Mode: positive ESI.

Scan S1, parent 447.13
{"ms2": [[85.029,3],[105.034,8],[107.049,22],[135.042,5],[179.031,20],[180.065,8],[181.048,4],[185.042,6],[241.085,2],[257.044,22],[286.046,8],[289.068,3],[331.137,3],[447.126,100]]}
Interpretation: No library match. No formula scored well. Low-mass fragments fit 107.049 C7H7O+, 85.029 C4H5O2+. It comes off at 2.0 min.

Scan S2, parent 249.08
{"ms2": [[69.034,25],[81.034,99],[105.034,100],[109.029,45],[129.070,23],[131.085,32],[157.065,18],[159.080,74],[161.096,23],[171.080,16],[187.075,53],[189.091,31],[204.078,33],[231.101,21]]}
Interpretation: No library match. No formula scored well. Low-mass fragments fit 161.096 C11H13O+, 159.080 C11H11O+, 157.065 C11H9O+, 131.085 C10H11+, 129.070 C10H9+, 81.034 C5H5O+, 69.034 C4H5O+. It comes off at 2.1 min.

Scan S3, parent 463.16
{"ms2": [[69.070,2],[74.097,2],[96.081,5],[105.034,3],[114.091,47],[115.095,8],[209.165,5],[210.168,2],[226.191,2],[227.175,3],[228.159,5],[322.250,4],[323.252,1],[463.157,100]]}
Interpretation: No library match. No formula scored well. Low-mass fragments fit 114.091 C6H12NO+, 96.081 C6H10N+. It comes off at 2.1 min.

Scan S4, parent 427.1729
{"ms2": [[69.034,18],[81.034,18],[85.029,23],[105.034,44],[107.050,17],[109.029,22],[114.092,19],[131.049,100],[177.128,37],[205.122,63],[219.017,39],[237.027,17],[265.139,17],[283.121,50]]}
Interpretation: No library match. No formula scored well. Low-mass fragments fit 131.049 C9H7O+, 114.092 C6H12NO+, 109.029 C6H5O2+, 107.050 C7H7O+, 85.029 C4H5O2+, 69.034 C4H5O+. It comes off at 2.1 min.

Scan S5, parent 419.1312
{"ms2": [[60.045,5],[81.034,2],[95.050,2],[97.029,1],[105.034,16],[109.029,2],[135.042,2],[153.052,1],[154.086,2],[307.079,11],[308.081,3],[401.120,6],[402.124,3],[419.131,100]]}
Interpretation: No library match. No formula scored well. Low-mass fragments fit 154.086 C8H12NO2+, 109.029 C6H5O2+, 97.029 C5H5O2+, 95.050 C6H7O+, 81.034 C5H5O+. It comes off at 2.1 min.

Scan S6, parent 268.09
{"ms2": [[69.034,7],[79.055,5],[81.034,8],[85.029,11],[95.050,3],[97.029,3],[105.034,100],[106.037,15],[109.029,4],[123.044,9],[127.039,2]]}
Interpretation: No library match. No formula scored well. Low-mass fragments fit 85.029 C4H5O2+, 81.034 C5H5O+, 69.034 C4H5O+. It comes off at 2.2 min.

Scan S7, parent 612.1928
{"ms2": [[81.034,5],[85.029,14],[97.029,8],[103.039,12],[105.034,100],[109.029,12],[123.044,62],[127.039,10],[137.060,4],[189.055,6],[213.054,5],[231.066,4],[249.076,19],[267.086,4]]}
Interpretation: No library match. No formula scored well. Low-mass fragments fit 127.039 C6H7O3+, 123.044 C7H7O2+, 109.029 C6H5O2+, 103.039 C4H7O3+, 97.029 C5H5O2+, 85.029 C4H5O2+, 81.034 C5H5O+. It comes off at 2.2 min.

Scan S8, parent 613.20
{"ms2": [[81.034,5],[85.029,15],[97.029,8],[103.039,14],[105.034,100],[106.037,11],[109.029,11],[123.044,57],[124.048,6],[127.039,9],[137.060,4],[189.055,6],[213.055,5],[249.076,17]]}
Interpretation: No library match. No formula scored well. Low-mass fragments fit 127.039 C6H7O3+, 123.044 C7H7O2+, 109.029 C6H5O2+, 103.039 C4H7O3+, 97.029 C5H5O2+, 85.029 C4H5O2+, 81.034 C5H5O+. It comes off at 2.3 min.

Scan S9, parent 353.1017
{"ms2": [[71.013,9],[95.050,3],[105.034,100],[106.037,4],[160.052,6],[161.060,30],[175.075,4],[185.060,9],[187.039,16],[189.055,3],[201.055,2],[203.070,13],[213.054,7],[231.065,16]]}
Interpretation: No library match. No formula scored well. Low-mass fragments fit 71.013 C3H3O2+. It comes off at 2.3 min.

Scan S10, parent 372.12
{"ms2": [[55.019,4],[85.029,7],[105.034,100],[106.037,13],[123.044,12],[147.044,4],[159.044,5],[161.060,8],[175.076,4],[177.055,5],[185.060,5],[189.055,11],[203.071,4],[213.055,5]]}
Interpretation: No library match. No formula scored well. Low-mass fragments fit 123.044 C7H7O2+, 85.029 C4H5O2+. It comes off at 2.4 min.

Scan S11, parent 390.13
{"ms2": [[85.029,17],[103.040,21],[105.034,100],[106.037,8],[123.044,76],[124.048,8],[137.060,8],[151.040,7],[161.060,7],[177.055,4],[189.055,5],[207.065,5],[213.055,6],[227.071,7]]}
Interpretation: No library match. No formula scored well. Low-mass fragments fit 137.060 C8H9O2+, 123.044 C7H7O2+, 103.040 C4H7O3+. It comes off at 2.4 min.

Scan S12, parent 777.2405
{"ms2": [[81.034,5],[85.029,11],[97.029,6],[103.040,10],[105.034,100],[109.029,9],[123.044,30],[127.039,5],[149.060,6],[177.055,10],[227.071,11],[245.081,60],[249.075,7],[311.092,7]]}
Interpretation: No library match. No formula scored well. Low-mass fragments fit 127.039 C6H7O3+, 123.044 C7H7O2+, 109.029 C6H5O2+, 103.040 C4H7O3+, 85.029 C4H5O2+, 81.034 C5H5O+. It comes off at 2.4 min.

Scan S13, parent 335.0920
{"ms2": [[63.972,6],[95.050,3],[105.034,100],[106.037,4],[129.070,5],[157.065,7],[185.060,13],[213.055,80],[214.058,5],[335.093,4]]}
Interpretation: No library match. No formula scored well. Low-mass fragments fit 129.070 C10H9+. It comes off at 2.4 min.

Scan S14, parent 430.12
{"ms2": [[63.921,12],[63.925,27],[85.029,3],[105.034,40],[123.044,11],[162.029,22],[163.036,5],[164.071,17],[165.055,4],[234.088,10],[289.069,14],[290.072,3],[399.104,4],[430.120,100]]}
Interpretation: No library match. No formula scored well. Low-mass fragments fit 123.044 C7H7O2+, 85.029 C4H5O2+. It comes off at 2.4 min.

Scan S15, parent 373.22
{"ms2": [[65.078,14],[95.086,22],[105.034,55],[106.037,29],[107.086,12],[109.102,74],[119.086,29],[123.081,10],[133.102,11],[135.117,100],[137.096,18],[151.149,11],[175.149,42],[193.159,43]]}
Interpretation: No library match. No formula scored well. Low-mass fragments fit 151.149 C11H19+, 137.096 C9H13O+, 135.117 C10H15+, 133.102 C10H13+, 123.081 C8H11O+, 119.086 C9H11+, 109.102 C8H13+, 107.086 C8H11+. It comes off at 2.4 min.

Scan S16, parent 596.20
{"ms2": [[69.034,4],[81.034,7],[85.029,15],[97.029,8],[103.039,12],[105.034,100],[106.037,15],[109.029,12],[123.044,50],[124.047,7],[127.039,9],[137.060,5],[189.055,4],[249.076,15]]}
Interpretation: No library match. No formula scored well. Low-mass fragments fit 127.039 C6H7O3+, 123.044 C7H7O2+, 109.029 C6H5O2+, 103.039 C4H7O3+, 97.029 C5H5O2+, 85.029 C4H5O2+, 81.034 C5H5O+. It comes off at 2.4 min.

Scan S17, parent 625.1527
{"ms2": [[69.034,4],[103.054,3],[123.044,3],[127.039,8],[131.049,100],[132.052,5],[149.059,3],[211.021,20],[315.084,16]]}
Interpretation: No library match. No formula scored well. Low-mass fragments fit 127.039 C6H7O3+. It comes off at 2.5 min.

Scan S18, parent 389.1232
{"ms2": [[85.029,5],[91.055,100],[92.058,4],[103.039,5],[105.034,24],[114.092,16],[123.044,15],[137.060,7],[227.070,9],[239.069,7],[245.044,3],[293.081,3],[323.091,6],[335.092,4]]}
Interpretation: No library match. No formula scored well. Low-mass fragments fit 123.044 C7H7O2+, 114.092 C6H12NO+, 91.055 C7H7+, 85.029 C4H5O2+. Often a marker: 91.055 (benzyl or tropylium); isomers are possible. It comes off at 2.6 min.

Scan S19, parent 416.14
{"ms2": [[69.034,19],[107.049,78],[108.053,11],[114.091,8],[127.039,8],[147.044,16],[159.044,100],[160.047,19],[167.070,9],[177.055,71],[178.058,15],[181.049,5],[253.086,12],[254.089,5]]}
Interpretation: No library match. No formula scored well. Low-mass fragments fit 127.039 C6H7O3+, 114.091 C6H12NO+, 107.049 C7H7O+, 69.034 C4H5O+. It comes off at 2.6 min.

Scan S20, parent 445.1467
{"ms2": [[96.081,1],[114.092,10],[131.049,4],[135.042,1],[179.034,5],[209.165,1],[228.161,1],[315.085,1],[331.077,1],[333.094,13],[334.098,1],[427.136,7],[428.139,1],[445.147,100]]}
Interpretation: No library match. No formula scored well. Low-mass fragments fit 131.049 C9H7O+, 114.092 C6H12NO+, 96.081 C6H10N+. It comes off at 2.6 min.

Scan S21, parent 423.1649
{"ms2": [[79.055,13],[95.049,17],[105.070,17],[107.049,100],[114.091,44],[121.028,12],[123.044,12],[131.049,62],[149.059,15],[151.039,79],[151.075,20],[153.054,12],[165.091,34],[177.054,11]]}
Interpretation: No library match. No formula scored well. Low-mass fragments fit 153.054 C8H9O3+, 151.039 C8H7O3+, 131.049 C9H7O+, 123.044 C7H7O2+, 114.091 C6H12NO+, 107.049 C7H7O+, 105.070 C8H9+, 95.049 C6H7O+, 79.055 C6H7+. It comes off at 2.6 min.

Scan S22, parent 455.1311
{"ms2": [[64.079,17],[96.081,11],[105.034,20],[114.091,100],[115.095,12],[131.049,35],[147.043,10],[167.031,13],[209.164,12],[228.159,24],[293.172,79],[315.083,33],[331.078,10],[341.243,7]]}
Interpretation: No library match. No formula scored well. Low-mass fragments fit 131.049 C9H7O+, 114.091 C6H12NO+, 96.081 C6H10N+. It comes off at 2.6 min.

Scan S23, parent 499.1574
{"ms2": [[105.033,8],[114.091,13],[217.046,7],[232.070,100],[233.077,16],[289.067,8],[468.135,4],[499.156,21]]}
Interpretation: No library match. No formula scored well. Low-mass fragments fit 114.091 C6H12NO+. It comes off at 2.7 min.

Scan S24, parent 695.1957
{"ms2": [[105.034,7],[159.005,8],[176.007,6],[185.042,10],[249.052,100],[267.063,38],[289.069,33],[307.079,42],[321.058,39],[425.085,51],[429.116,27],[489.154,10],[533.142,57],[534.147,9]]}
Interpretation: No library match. No formula scored well. It comes off at 2.7 min.

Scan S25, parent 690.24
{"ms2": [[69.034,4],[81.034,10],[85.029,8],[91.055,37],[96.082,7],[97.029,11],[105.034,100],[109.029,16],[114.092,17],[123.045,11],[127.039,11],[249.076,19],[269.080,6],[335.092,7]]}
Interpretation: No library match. No formula scored well. Low-mass fragments fit 127.039 C6H7O3+, 123.045 C7H7O2+, 114.092 C6H12NO+, 109.029 C6H5O2+, 97.029 C5H5O2+, 91.055 C7H7+. Often a marker: 91.055 (benzyl or tropylium); isomers are possible. It comes off at 2.7 min.

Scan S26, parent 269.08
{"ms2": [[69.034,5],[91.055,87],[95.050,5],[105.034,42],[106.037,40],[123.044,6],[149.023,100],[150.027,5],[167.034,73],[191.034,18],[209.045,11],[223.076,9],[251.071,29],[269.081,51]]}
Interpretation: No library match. No formula scored well. Low-mass fragments fit 123.044 C7H7O2+, 95.050 C6H7O+, 91.055 C7H7+. Often a marker: 91.055 (benzyl or tropylium); isomers are possible. It comes off at 2.7 min.

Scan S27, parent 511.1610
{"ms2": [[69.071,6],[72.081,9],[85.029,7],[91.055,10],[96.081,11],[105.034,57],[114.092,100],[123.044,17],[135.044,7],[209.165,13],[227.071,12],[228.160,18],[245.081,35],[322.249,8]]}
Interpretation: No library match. No formula scored well. Low-mass fragments fit 123.044 C7H7O2+, 114.092 C6H12NO+, 96.081 C6H10N+, 91.055 C7H7+, 85.029 C4H5O2+, 72.081 C4H10N+. It comes off at 2.7 min.

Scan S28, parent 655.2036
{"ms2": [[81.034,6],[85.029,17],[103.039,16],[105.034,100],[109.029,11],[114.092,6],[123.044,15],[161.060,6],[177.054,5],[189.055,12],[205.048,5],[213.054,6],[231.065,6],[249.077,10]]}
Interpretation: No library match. No formula scored well. Low-mass fragments fit 123.044 C7H7O2+, 114.092 C6H12NO+, 109.029 C6H5O2+, 103.039 C4H7O3+, 85.029 C4H5O2+, 81.034 C5H5O+. It comes off at 2.7 min.

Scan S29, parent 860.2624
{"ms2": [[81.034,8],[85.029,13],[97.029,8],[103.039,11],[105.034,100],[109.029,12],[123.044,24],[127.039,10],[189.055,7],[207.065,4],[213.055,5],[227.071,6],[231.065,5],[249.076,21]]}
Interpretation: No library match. No formula scored well. Low-mass fragments fit 127.039 C6H7O3+, 123.044 C7H7O2+, 109.029 C6H5O2+, 103.039 C4H7O3+, 97.029 C5H5O2+, 85.029 C4H5O2+, 81.034 C5H5O+. It comes off at 2.7 min.

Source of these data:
Source: Euphorbiaceae
MS platform: Q-Exactive Plus
Preparation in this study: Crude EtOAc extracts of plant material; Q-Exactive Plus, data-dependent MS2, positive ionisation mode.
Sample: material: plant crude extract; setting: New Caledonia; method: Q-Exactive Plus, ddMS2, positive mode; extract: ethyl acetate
Study: New Caledonian Euphorbiaceae part1
Keywords: euphorbiaceae, new-caledonia
Accession: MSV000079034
